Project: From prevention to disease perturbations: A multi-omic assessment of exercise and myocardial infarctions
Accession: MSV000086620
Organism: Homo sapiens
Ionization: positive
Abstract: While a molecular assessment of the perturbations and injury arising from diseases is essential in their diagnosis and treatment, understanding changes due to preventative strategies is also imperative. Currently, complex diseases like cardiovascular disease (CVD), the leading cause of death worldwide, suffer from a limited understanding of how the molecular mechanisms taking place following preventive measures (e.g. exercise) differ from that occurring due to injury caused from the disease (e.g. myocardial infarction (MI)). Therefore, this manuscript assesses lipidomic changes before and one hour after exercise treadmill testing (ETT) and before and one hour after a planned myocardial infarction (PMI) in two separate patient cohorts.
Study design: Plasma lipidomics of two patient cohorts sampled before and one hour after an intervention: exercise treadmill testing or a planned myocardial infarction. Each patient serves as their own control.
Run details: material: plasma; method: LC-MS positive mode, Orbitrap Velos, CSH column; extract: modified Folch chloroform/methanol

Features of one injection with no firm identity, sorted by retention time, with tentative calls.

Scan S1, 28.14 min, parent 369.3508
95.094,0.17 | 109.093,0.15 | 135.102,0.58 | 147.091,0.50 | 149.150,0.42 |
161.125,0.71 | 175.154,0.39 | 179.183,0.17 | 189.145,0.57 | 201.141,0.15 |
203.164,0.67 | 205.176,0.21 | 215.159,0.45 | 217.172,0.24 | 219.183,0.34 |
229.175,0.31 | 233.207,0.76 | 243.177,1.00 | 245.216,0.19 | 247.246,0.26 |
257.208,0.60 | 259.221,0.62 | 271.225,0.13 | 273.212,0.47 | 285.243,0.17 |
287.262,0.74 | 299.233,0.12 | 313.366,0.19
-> Tentative composition C27H45+. A better scan would help confirm this. Some main peaks are unassigned, so the spectrum may be mixed.

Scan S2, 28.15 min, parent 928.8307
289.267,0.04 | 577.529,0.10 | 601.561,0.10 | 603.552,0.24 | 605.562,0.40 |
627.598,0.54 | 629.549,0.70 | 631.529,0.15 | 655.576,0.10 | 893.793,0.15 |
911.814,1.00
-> Ion formula C59H110NO6+; adduct and structure open.

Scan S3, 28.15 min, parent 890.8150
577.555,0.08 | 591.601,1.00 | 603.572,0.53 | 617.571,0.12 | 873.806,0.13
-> Tentative composition C56H108NO6+. A better scan would help confirm this. Some main peaks are unassigned, so the spectrum may be mixed.

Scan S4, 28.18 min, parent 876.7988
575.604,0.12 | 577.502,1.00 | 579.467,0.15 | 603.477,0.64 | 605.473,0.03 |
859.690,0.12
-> Tentative composition C55H106NO6+. A better scan would help confirm this.

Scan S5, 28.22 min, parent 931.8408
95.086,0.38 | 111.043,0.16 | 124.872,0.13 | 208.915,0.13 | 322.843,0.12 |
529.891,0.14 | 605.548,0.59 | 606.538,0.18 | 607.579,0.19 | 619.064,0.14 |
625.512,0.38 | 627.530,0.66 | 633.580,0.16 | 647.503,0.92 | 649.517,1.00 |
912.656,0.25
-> Tentative composition C58H111N2O6+. This ion alone may not settle the call.

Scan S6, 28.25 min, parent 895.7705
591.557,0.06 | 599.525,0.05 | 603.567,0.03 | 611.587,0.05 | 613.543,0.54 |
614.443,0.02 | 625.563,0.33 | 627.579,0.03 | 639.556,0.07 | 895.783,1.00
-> Ion formula C56H104NaO6+; adduct and structure open. A better scan would help confirm this.

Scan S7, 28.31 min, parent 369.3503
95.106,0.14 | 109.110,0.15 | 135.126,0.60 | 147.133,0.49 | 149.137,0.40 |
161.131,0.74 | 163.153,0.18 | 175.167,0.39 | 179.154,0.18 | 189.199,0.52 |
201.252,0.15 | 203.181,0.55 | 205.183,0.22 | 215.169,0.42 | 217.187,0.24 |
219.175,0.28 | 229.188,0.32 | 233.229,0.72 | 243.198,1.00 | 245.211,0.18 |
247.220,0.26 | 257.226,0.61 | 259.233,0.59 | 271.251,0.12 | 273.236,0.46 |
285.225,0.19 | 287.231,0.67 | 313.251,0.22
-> Tentative composition C27H45+. A better scan would help confirm this. Some main peaks are unassigned, so the spectrum may be mixed.

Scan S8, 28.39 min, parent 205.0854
93.069,0.85 C7H9+ (C5H4O3 lost) | 95.085,0.26 | 107.085,0.92 C8H11+ (C4H2O3 lost) | 109.101,0.28 | 121.101,0.78 C9H13+ (C3O3 lost) |
122.104,0.07 | 123.116,0.22 | 135.117,0.61 | 149.132,1.00 | 163.148,0.10 |
205.086,0.12 precursor
-> Ion formula C12H13O3+; adduct and structure open.

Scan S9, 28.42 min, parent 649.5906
95.085,0.09 C7H11+ | 107.085,0.04 C8H11+ | 109.101,0.08 C8H13+ | 121.101,0.05 C9H13+ | 123.117,0.06 C9H15+ |
135.117,0.06 C10H15+ | 147.117,0.04 C11H15+ | 149.133,0.06 C11H17+ | 163.148,0.04 C12H19+ | 189.164,0.04 C14H21+ |
301.289,0.06 C22H37+ | 307.263,0.04 C20H35O2+ | 313.289,0.05 C23H37+ | 319.263,0.11 C21H35O2+ | 321.279,0.08 C21H37O2+ |
327.305,0.05 C24H39+ | 329.320,0.04 C24H41+ | 333.279,0.12 C22H37O2+ | 335.294,0.04 C22H39O2+ | 341.320,0.06 C25H41+ |
347.295,0.07 C23H39O2+ | 361.310,0.12 C24H41O2+ | 373.310,0.11 C25H41O2+ | 375.326,0.04 C25H43O2+ | 387.326,0.08 C26H43O2+ |
415.357,0.04 C28H47O2+ | 441.373,0.08 C30H49O2+ | 649.592,1.00 precursor
-> Tentatively the lipid CE 18:2 (C45H76O2, [M+H]+).

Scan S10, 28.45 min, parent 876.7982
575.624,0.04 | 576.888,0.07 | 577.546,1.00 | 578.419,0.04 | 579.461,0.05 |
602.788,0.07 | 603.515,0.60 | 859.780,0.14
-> Ion formula C55H106NO6+; adduct and structure open. A better scan would help confirm this.

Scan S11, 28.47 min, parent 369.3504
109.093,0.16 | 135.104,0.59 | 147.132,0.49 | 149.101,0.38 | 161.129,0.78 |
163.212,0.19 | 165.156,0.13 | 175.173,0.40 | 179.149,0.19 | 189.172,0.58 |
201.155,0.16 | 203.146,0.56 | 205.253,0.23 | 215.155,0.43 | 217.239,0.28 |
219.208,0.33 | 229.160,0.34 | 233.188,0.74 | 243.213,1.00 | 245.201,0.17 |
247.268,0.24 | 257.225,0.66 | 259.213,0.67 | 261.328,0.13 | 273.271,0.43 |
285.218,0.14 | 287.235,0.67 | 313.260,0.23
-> Tentative composition C27H45+. A better scan would help confirm this. Some main peaks are unassigned, so the spectrum may be mixed.

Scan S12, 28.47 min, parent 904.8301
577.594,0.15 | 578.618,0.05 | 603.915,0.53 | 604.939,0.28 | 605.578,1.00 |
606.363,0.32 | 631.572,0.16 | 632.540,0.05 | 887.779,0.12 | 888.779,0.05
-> Tentative composition C57H110NO6+.

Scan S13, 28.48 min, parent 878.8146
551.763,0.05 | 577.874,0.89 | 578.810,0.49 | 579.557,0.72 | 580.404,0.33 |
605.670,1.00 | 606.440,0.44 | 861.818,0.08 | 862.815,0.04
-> Tentative composition C55H108NO6+.

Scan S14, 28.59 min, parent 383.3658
95.085,0.04 C7H11+ | 97.101,0.03 C7H13+ | 109.101,0.06 C8H13+ | 121.101,0.03 C9H13+ | 123.117,0.03 C9H15+ |
133.101,0.02 C10H13+ | 135.117,0.11 C10H15+ | 147.117,0.13 C11H15+ | 149.132,0.06 C11H17+ | 161.132,0.14 C12H17+ |
163.148,0.04 C12H19+ | 175.148,0.07 C13H19+ | 177.164,0.02 C13H21+ | 189.164,0.05 C14H21+ (C14H26 lost) | 201.164,0.02 C15H21+ (C13H26 lost) |
203.179,0.05 C15H23+ (C13H24 lost) | 215.179,0.05 C16H23+ (C12H24 lost) | 217.195,0.02 C16H25+ (C12H22 lost) | 229.195,0.03 C17H25+ (C11H22 lost) | 233.226,0.02 C17H29+ (C11H18 lost) |
243.211,0.06 C18H27+ (C10H20 lost) | 247.242,0.04 C18H31+ (C10H16 lost) | 257.226,0.05 C19H29+ (C9H18 lost) | 261.258,0.02 C19H33+ (C9H14 lost) | 273.258,0.05 C20H33+ (C8H14 lost) |
287.273,0.03 C21H35+ (C7H12 lost) | 301.289,0.04 C22H37+ (C6H10 lost) | 383.366,1.00 precursor
-> Ion formula C28H47+; adduct and structure open. Class: Steroids and steroid derivatives.
Ranked candidates: Campesterol, CC(C)C(C)CCC(C)C1CCC2C3CC=C4CC(O)CCC4(C)C3CCC12C as [M+H-H2O]+, p=30% | 6alpha-hydroxycampestanol, CC(C)C(C)CCC(C)C1CCC2C3CC(O)C4CC(O)CCC4(C)C3CCC12C as [M+H-2H2O]+, p=4% | other, p=66%

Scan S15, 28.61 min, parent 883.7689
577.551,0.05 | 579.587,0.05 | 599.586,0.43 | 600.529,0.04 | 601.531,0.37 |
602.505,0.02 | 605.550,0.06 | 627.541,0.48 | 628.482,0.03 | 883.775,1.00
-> Ion formula C55H104NaO6+; adduct and structure open. A better scan would help confirm this. Some main peaks are unassigned, so the spectrum may be mixed.

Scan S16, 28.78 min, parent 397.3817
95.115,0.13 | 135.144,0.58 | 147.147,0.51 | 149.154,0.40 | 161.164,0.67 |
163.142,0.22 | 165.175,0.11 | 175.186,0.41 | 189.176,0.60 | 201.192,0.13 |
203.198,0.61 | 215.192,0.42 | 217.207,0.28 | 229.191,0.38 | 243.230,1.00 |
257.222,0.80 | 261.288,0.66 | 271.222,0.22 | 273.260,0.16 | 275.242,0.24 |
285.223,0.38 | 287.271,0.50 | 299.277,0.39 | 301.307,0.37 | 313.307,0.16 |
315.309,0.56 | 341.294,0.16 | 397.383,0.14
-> Tentative composition C29H49+. A better scan would help confirm this. Some main peaks are unassigned, so the spectrum may be mixed.

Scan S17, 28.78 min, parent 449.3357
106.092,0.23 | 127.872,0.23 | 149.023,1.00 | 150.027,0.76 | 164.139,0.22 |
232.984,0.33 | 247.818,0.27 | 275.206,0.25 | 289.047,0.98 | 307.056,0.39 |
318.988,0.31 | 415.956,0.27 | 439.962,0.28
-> Tentative composition C26H45N2O4+. A better scan would help confirm this.

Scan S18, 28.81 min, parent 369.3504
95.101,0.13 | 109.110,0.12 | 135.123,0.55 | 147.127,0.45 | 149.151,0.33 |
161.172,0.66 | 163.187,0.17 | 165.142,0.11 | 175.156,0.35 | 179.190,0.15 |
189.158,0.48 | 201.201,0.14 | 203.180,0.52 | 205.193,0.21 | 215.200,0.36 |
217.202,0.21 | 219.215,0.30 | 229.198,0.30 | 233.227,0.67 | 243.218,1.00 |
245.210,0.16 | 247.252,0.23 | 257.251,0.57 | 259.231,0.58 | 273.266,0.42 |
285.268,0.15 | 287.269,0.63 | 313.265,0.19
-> Tentative composition C27H45+. Some main peaks are unassigned, so the spectrum may be mixed.

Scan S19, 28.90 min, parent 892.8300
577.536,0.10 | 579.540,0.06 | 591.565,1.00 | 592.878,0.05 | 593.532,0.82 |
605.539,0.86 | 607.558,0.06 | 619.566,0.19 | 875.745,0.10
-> Ion formula C56H110NO6+; adduct and structure open.
